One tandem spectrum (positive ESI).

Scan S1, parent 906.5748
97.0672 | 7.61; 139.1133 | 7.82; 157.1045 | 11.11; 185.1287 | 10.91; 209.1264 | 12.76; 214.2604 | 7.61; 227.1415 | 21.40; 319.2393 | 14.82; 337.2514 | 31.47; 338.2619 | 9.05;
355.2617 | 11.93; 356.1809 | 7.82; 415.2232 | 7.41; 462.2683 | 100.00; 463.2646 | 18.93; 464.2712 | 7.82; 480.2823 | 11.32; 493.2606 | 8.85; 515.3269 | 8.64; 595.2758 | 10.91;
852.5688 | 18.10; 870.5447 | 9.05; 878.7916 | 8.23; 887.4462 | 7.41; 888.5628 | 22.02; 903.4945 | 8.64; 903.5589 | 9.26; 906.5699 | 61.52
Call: Ion C50H84NO11S+, likely [M+H]+ of C50H83NO11S; structure open. Likely class: Steroids and steroid derivatives. Estimated probability 0.75. RT = 5.4 min.
Ranked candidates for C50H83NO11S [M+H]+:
  CC(CCC(=O)OC1CCC2(C)C(C1)CC(O)C1C2CC(O)C2(C)C(C(C)CCC(=O)NCCS(=O)(=O)O)CCC12)C1CCC2C3C(O)CC4CC(O)CCC4(C)C3CC(O)C12C, p=38%
  CC(CCC(=O)NCCS(=O)(=O)OC1CCC2(C)C(C1)CC(O)C1C2CC(O)C2(C)C(C(C)CCC(=O)O)CCC12)C1CCC2C3C(O)CC4CC(O)CCC4(C)C3CC(O)C12C, p=25%
  none of these, p=37%
Assigned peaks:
  906.5699: C50H84NO11S+ precursor
  888.5628: C50H82NO10S+
  463.2646: C30H39O2S+
  355.2617: C24H35O2+
  337.2514: C24H33O+
  227.1415: C16H19O+
  157.1045: C9H17S+

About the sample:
Species: Homo sapiens
Instrument: maXis
Preparation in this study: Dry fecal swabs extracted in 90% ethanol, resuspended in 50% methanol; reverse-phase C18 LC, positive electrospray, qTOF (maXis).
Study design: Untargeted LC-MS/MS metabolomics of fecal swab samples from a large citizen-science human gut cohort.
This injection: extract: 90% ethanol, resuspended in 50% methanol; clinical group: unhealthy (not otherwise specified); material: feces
Study: AmericanGut3K dataset
